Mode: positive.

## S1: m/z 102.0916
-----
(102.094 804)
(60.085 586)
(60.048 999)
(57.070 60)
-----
Tentative composition C5H12NO+. Eluted at 18.5 min.

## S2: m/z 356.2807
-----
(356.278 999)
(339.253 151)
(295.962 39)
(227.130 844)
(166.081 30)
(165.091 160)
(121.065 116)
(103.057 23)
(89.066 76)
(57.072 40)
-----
Tentative composition C20H38NO4+. This scan alone may not settle the call. Eluted at 18.6 min.

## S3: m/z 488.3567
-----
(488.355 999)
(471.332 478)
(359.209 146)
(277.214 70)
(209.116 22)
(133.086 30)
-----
[M+NH4]+ of C26H46O7; a weak lead is CC(C)(C)CC(C)(C)c1ccc(OCCOCCOCCOCCOCCOCCO)cc1 or something close to it. Eluted at 18.2 min.
Peaks: 209.116: C12H17O3+ | 471.332: C26H47O7+ (NH3 lost) | 488.355: C26H50NO7+ (precursor)
Ranked candidates for C26H46O7 [M+NH4]+: CC(C)(C)CC(C)(C)c1ccc(OCCOCCOCCOCCOCCOCCO)cc1 (0.45) | something else (0.55)

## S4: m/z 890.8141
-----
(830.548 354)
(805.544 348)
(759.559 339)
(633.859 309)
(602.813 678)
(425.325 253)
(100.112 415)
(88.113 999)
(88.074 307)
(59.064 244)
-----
Tentative composition C56H108NO6+. Eluted at 10.1 min.

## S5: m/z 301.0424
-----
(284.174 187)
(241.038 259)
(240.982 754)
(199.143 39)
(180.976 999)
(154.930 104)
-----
Likely inorganic or metal-containing ion. Eluted at 18.3 min.

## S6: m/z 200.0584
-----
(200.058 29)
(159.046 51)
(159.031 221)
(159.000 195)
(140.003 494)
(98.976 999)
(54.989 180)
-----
Probably not a sample metabolite as such: calcium adduct ion, CaC7H14NO3+. Eluted at 18.1 min.

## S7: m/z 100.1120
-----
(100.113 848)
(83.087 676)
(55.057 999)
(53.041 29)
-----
The ion is C6H14N+. This scan alone may not settle the call. Eluted at 18.4 min.

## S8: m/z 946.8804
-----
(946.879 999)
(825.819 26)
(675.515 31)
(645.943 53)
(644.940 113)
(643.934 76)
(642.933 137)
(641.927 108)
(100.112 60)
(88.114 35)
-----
Fragments with one fitting formula: 100.112 C6H14N+. Formula: undetermined. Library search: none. Eluted at 10.6 min.

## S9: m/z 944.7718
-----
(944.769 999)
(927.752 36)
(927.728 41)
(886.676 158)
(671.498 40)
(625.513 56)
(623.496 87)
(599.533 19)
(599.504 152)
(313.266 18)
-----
The ion is C61H102NO6+. Eluted at 10.0 min.

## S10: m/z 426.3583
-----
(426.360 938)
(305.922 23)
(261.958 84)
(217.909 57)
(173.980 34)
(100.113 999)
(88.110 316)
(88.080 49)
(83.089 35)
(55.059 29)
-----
Tentative composition C25H48NO4+. This scan alone may not settle the call. Eluted at 18.2 min.
Peaks: 100.113: C6H14N+ | 426.360: C25H48NO4+ (precursor)

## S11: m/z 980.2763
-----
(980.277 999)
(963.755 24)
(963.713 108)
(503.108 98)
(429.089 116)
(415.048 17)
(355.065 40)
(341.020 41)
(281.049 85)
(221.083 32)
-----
Likely siloxane background ion. This scan alone may not settle the call. Eluted at 9.7 min.

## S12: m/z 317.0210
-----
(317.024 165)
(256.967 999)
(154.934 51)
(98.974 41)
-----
Likely inorganic or metal-containing ion. Eluted at 18.3 min.

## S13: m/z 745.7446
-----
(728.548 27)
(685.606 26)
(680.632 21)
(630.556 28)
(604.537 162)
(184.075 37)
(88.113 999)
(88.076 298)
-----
Fragments with one fitting formula: 88.113 C5H14N+, 88.076 C4H10NO+. Formula: undetermined. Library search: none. Eluted at 9.2 min.

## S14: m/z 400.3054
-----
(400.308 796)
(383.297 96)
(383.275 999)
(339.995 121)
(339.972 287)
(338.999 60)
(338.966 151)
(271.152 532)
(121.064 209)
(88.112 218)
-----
Tentative composition C22H42NO5+. This scan alone may not settle the call. Eluted at 18.1 min.

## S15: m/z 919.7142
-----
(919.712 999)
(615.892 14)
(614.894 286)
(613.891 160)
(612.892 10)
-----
The ion is C57H100KO6+. Another ion of the same compound would help confirm this. Eluted at 10.3 min.

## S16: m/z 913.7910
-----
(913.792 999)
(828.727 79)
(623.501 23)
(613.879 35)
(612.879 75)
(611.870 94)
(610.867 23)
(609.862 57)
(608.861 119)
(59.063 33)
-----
Tentative composition C57H105N2O6+. Another ion of the same compound would help confirm this. Eluted at 10.3 min.

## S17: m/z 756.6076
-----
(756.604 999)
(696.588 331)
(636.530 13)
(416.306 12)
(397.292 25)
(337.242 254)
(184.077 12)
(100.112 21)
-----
Neutral losses: C2H4O2 to 696.588. Fragments with one fitting formula: 100.112 C6H14N+. Formula: undetermined. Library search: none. Eluted at 9.2 min.

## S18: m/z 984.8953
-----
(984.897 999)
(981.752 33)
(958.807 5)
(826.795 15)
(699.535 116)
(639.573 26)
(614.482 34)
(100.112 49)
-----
Tentative composition C63H118NO6+. Eluted at 10.7 min.

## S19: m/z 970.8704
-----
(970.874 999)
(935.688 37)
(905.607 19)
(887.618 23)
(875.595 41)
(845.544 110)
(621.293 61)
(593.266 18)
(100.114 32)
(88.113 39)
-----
Fragments with one fitting formula: 88.113 C5H14N+. Formula: undetermined. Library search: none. Eluted at 10.5 min.

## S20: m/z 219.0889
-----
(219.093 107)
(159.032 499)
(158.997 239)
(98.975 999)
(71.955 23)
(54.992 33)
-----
Likely metal adduct ion. Eluted at 18.0 min.

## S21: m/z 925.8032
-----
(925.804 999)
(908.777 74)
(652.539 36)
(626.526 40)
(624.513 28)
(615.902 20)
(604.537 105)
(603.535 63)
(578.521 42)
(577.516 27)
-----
The ion is C59H106NO6+. The selected precursor is its M+1 isotope peak. Eluted at 10.4 min.

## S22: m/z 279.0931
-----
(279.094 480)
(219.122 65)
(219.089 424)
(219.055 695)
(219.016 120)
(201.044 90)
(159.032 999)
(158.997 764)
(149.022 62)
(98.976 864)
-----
Likely metal adduct ion. Eluted at 18.0 min.

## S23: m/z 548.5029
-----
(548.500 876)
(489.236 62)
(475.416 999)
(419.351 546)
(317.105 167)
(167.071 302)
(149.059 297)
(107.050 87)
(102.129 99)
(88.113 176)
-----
[M+NH4]+ of C35H62O3; a weak lead is Irganox 1076, CCCCCCCCCCCCCCCCCCOC(=O)CCc1cc(C(C)(C)C)c(O)c(C(C)(C)C)c1 or something close to it. Eluted at 15.8 min.
Peaks: 149.059: C9H9O2+ | 167.071: C9H11O3+ | 419.351: C27H47O3+ | 475.416: C31H55O3+ (C4H11N lost) | 548.500: C35H66NO3+ (precursor)
Ranked candidates for C35H62O3 [M+NH4]+: Irganox 1076, CCCCCCCCCCCCCCCCCCOC(=O)CCc1cc(C(C)(C)C)c(O)c(C(C)(C)C)c1 (0.67) | something else (0.33)

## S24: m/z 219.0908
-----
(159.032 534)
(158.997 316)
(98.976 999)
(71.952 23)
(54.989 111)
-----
Likely metal adduct ion. Eluted at 18.5 min.

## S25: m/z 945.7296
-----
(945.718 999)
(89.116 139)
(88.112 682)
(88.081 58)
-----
Tentative composition C59H102KO6+. Another ion of the same compound would help confirm this. Eluted at 10.4 min.

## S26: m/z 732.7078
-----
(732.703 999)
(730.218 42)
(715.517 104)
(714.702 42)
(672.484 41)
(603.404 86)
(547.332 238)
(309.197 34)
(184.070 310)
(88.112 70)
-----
Neutral losses: H2O to 714.702. Fragments with one fitting formula: 88.112 C5H14N+. Formula: undetermined. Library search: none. Eluted at 9.3 min.

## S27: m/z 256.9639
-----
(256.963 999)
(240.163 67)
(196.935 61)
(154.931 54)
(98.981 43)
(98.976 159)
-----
Likely inorganic or metal-containing ion. Eluted at 18.1 min.

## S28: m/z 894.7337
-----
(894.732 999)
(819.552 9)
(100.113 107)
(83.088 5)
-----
Tentative composition C57H98NO6+. The selected precursor is its M+2 isotope peak. Eluted at 9.5 min.

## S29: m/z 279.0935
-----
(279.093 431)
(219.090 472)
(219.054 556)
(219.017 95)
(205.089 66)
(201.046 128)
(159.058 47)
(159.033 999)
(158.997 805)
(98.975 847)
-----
Likely metal adduct ion. Eluted at 18.6 min.

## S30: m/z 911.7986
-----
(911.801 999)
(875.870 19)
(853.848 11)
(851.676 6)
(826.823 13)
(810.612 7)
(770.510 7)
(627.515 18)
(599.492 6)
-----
The ion is C57H108NaO6+. Another ion of the same compound would help confirm this. Eluted at 11.1 min.

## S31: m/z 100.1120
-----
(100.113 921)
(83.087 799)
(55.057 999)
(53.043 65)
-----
The ion is C6H14N+. This scan alone may not settle the call. Eluted at 18.0 min.

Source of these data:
Run type: pooled QC
Method: positive mode
Dataset: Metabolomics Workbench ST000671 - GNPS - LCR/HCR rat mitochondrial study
